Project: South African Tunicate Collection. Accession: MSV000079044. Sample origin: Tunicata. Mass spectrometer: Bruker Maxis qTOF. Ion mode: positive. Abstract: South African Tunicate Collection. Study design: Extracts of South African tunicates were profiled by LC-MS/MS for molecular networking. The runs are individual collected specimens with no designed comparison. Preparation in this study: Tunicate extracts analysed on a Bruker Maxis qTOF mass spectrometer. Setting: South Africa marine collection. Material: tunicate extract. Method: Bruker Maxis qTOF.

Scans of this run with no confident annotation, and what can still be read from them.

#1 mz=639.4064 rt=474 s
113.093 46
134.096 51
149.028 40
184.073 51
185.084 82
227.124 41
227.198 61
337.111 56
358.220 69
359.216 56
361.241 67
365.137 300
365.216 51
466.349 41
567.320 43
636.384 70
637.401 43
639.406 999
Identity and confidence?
Ion formula probably C33H60NaO10+. This ion alone may not settle the call.

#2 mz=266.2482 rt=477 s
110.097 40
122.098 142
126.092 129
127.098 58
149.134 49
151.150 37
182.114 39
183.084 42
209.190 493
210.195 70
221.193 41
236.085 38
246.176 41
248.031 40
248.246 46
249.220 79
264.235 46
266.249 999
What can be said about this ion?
Ion formula probably C17H32NO+.
Peaks: 110.097: C7H12N+ (C10H20O lost); 126.092: C7H12NO+ (C10H20 lost); 149.134: C11H17+ (C6H15NO lost); 209.190: C14H25O+ (C3H7N lost); 249.220: C17H29O+ (NH3 lost); 266.249: C17H32NO+ precursor

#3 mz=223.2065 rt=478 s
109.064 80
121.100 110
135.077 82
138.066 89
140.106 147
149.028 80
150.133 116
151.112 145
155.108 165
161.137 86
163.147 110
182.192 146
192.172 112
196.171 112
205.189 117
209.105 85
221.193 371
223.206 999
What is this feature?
Ion formula probably C15H27O+.

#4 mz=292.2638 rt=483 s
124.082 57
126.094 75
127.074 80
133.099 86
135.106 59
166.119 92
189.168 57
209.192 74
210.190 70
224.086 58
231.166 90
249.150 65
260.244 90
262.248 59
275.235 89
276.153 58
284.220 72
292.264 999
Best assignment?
Ion formula probably C19H34NO+.

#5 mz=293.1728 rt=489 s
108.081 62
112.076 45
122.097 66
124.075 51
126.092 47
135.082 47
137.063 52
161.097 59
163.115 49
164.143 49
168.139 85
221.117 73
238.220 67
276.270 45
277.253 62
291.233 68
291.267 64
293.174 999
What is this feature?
Ion formula probably C17H25O4+. A better scan would help confirm this.

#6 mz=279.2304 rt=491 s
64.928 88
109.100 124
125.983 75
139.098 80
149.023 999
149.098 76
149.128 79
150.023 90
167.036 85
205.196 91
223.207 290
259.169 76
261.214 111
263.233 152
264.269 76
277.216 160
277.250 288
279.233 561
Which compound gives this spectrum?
Ion formula probably C18H31O2+. A better scan would help confirm this. Some main peaks are unassigned, so the spectrum may be mixed.

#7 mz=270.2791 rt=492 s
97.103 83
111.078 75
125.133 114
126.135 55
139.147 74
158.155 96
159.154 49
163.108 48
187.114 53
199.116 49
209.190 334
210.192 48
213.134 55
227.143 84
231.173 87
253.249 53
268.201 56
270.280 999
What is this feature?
Ion formula probably C17H36NO+.

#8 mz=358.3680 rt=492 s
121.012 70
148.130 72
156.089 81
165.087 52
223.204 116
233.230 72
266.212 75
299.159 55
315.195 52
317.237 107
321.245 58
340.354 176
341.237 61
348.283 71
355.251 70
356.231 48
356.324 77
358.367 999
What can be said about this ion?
The ion is C22H48NO2+. A better scan would help confirm this.

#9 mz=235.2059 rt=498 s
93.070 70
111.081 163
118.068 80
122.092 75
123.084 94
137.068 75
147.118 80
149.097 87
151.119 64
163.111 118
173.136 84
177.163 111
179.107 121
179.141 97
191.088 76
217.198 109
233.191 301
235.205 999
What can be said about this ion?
The ion is C16H27O+.

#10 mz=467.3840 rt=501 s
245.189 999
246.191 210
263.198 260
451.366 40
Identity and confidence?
Ion formula probably C30H52NaO2+.
Peaks: 263.198: C15H28NaO2+

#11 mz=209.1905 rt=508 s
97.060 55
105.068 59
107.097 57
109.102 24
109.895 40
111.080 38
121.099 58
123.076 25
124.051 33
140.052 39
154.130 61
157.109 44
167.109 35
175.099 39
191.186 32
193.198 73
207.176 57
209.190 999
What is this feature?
Ion formula probably C14H25O+. A better scan would help confirm this.

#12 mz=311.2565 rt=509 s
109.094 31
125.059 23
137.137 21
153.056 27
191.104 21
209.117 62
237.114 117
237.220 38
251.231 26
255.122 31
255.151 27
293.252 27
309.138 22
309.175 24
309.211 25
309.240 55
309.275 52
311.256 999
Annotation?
Ion formula probably C19H35O3+. The call may need more than this one scan.

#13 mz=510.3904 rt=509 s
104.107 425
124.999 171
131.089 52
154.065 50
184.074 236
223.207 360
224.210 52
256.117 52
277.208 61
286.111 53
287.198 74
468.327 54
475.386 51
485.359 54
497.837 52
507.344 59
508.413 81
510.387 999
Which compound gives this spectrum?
Formula candidates: C26H57NO6P+ 0.30. Small ions: 104.107 C5H14NO+.

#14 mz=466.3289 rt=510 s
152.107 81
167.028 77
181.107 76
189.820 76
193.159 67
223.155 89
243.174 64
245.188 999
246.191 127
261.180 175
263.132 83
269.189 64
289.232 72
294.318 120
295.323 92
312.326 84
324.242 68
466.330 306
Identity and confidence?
Ion formula probably C23H49NO6P+. A better scan would help confirm this.

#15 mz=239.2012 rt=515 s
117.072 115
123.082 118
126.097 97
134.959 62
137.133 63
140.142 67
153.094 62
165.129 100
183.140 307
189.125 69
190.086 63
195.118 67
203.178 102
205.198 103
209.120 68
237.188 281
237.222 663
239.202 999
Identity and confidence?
Likely formula C15H26O2 ([M+H]+, ion C15H27O2+).

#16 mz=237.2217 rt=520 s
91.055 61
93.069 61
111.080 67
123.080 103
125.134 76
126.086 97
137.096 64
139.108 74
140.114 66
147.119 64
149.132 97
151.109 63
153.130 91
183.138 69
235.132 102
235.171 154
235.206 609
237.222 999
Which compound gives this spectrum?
Ion formula probably C16H29O+.

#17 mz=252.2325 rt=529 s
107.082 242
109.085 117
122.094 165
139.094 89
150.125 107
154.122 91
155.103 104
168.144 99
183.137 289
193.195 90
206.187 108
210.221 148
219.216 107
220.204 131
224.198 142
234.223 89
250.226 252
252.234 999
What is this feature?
Ion formula probably C16H30NO+.

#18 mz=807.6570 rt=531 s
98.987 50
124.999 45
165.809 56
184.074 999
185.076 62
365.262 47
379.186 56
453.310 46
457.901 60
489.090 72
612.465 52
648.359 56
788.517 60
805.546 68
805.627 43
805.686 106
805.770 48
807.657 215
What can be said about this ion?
Ion formula probably C44H92N2O8P+.
Peaks: 124.999: C4HN2O3+; 184.074: C5H15NO4P+; 453.310: C21H46N2O6P+; 612.465: C31H67NO8P+ (C13H25N lost); 807.657: C44H92N2O8P+ precursor

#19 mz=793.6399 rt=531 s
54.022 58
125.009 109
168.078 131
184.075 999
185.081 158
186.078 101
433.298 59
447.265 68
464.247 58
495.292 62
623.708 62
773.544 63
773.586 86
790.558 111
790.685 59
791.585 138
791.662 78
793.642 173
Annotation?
Ion formula probably C43H90N2O8P+.
Peaks: 168.078: C5H15NO3P+; 793.642: C43H90N2O8P+ precursor

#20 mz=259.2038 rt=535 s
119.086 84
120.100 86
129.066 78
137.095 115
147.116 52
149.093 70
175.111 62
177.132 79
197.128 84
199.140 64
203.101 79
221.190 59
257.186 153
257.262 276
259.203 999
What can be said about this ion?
Ion formula probably C16H28NaO+. This ion alone may not settle the call.

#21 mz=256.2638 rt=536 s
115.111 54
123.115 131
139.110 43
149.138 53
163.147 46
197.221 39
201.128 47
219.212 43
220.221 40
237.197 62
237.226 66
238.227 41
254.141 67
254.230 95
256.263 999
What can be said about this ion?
Ion formula probably C16H34NO+. A better scan would help confirm this.

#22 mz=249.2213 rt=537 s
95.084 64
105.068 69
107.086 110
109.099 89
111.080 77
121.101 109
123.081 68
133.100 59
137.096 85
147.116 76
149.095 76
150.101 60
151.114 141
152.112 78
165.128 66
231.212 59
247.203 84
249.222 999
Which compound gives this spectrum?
The ion is C17H29O+.

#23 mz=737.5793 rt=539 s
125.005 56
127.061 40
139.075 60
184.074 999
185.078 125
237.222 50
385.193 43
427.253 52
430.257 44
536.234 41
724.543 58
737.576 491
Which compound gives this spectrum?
Likely formula C39H78NO8P ([M+NH4]+, ion C39H82N2O8P+). Class: Glycerophospholipids.
Peaks: 139.075: C8H11O2+; 184.074: C5H15NO4P+; 237.222: C16H29O+; 430.257: C18H41NO8P+; 737.576: C39H82N2O8P+ precursor

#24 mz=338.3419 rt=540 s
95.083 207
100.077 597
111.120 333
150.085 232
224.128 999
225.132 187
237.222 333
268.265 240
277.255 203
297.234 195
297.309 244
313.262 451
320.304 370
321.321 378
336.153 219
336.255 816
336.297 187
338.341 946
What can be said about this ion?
Ion formula probably C22H44NO+. A better scan would help confirm this.

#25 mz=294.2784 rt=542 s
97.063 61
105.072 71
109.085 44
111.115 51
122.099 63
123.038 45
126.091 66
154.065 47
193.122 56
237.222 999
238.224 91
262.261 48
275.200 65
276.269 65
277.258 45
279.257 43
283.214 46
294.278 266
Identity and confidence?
Ion formula probably C19H36NO+.
Peaks: 126.091: C7H12NO+ (C12H24 lost); 237.222: C16H29O+ (C3H7N lost); 276.269: C19H34N+ (H2O lost); 294.278: C19H36NO+ precursor
